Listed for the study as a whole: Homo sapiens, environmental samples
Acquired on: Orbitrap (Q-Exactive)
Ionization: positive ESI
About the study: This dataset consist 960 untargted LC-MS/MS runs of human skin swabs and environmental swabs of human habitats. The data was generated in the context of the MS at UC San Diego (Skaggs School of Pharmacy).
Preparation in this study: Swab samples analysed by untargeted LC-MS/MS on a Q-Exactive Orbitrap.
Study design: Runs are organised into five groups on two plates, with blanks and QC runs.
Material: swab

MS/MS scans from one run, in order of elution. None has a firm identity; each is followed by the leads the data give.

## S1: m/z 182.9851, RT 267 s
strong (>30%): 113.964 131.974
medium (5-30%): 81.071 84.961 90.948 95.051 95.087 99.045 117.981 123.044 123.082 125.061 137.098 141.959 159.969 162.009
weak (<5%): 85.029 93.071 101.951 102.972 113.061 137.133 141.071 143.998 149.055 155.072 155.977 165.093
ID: Likely inorganic or metal-containing ion.

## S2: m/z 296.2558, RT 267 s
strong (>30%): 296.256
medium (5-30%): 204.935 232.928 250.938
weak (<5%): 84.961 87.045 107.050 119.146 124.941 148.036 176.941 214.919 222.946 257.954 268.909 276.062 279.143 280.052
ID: Likely inorganic or metal-containing ion.

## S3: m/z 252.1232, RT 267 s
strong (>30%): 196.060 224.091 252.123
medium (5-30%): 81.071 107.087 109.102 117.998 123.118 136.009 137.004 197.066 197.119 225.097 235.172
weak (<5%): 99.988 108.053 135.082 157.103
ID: Tentative composition C13H18NO4+. A better scan would help confirm this.

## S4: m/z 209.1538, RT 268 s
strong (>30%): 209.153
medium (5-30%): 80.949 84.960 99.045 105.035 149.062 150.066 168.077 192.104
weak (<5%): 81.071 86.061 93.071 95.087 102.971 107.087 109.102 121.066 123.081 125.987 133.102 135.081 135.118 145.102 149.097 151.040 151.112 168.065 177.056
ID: Composition C13H21O2+; not identified further. A better scan would help confirm this.

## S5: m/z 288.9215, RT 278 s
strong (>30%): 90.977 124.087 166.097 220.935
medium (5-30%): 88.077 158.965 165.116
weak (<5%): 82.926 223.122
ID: Likely inorganic or metal-containing ion.

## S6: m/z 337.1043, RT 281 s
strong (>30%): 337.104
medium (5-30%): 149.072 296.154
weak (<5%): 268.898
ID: Composition C18H18NaO5+; not identified further. This ion alone may not settle the call.

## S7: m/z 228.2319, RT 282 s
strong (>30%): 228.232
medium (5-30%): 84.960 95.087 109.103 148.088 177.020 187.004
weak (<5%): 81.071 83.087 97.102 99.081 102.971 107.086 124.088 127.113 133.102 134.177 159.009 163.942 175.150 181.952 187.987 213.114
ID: Tentative composition C14H30NO+.

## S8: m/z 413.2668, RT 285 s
strong (>30%): 119.086 [C9H11+] 413.267 [C24H38NaO4+ (precursor)]
medium (5-30%): 79.981 80.949 89.061 90.088 98.011 107.086 [C8H11+] 133.087 150.101 301.145 335.300 369.171 372.821 392.981
ID: Tentatively 7alpha-hydroxy-3-oxo-5beta-cholan-24-oate, CC(CCC(=O)O)C1CCC2C3C(O)CC4CC(=O)CCC4(C)C3CCC12C or a related isomer (C24H38O4, [M+Na]+). A better scan would help confirm this.
Chance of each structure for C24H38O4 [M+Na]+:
  7alpha-hydroxy-3-oxo-5beta-cholan-24-oate, CC(CCC(=O)O)C1CCC2C3C(O)CC4CC(=O)CCC4(C)C3CCC12C, p=0.19
  CC(CCC(=O)O)C1CCC2C3CC(=O)C4CC(O)CCC4(C)C3CCC12C, p=0.12
  Apocholic acid, CC(CCC(=O)O)C1CCC2=C3CCC4CC(O)CCC4(C)C3CC(O)C21C, p=0.10
  3beta-Hydroxy-11-oxo-5beta-cholan-24-oic Acid, CC(CCC(=O)O)C1CCC2C3CCC4CC(O)CCC4(C)C3C(=O)CC12C, p=0.05
  something else, p=0.54

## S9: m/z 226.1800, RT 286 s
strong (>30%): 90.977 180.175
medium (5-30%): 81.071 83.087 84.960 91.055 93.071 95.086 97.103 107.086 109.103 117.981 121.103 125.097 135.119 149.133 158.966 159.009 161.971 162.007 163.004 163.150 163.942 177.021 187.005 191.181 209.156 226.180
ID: Tentative composition C13H24NO2+. Much of the strong signal is not assigned to this ion.

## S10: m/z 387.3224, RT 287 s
strong (>30%): 115.087 [C5H11N2O+]
medium (5-30%): 89.061 116.072 [C5H10NO2+] 116.091 351.305 369.316
weak (<5%): 112.994 133.087 158.207 163.077 238.036 371.235
ID: Tentative composition C21H43N2O4+. A better scan would help confirm this.

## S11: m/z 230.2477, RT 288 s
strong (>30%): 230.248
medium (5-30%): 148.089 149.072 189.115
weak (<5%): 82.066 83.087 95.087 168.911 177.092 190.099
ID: Tentative composition C14H32NO+.

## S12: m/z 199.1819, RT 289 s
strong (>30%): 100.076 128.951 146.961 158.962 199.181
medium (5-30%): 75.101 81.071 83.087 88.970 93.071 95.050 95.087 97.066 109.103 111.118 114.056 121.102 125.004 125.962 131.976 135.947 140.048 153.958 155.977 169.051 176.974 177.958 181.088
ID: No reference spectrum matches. No confident formula. Fragments with one fitting formula: 100.076 C5H10NO+.

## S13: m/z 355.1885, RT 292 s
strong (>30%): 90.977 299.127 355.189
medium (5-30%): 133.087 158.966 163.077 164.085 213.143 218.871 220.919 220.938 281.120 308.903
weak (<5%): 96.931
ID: Tentative composition C20H28NaO4+. A better scan would help confirm this.

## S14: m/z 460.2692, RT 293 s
strong (>30%): 119.086 [C9H11+]
medium (5-30%): 120.089 135.080 [C9H11O+]
weak (<5%): 107.086 [C8H11+] 129.055 136.084 281.138 415.211
ID: Tentative composition C26H38NO6+. A better scan would help confirm this.

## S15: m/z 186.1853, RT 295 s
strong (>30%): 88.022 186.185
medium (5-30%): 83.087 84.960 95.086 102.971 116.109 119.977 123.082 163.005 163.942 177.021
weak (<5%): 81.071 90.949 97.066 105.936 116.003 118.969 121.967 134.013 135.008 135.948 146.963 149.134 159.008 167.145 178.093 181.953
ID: Tentative composition C11H24NO+. Much of the strong signal is not assigned to this ion.

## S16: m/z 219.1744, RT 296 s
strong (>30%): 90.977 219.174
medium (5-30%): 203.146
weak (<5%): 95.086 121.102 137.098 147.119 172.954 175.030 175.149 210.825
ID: Tentative composition C15H23O+.

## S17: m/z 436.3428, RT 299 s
strong (>30%): 149.023 [C8H5O3+]
medium (5-30%): 150.027 167.036 180.220 238.904 403.110 414.066
ID: Composition C26H46NO4+; not identified further. Class: Benzene and substituted derivatives. A better scan would help confirm this.
Chance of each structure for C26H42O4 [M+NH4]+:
  Dinonyl phthalate, CCCCCCCCCOC(=O)c1ccccc1C(=O)OCCCCCCCCC, p=0.26
  2-octadecoxycarbonylbenzoic acid, CCCCCCCCCCCCCCCCCCOC(=O)c1ccccc1C(=O)O, p=0.08
  Octyl decyl phthalate, CCCCCCCCCCOC(=O)c1ccccc1C(=O)OCCCCCCCC, p=0.05
  2-(11-methylheptadecoxycarbonyl)benzoic acid, CCCCCCC(C)CCCCCCCCCCOC(=O)c1ccccc1C(=O)O, p=0.03
  Di(2,6-dimethyl-4-heptyl) phthalate, CC(C)CC(CC(C)C)OC(=O)c1ccccc1C(=O)OC(CC(C)C)CC(C)C, p=0.03
  something else, p=0.55

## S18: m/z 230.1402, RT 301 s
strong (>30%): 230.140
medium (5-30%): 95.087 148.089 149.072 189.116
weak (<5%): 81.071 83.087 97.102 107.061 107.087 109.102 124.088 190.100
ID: Tentative composition C12H16N5+. The call may need more than this one scan.

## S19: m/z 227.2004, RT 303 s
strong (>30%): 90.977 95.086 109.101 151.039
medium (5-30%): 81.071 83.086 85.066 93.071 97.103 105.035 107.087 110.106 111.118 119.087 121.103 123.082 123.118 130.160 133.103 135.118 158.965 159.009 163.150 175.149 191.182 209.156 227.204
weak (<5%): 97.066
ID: Composition C14H27O2+; not identified further. A better scan would help confirm this.
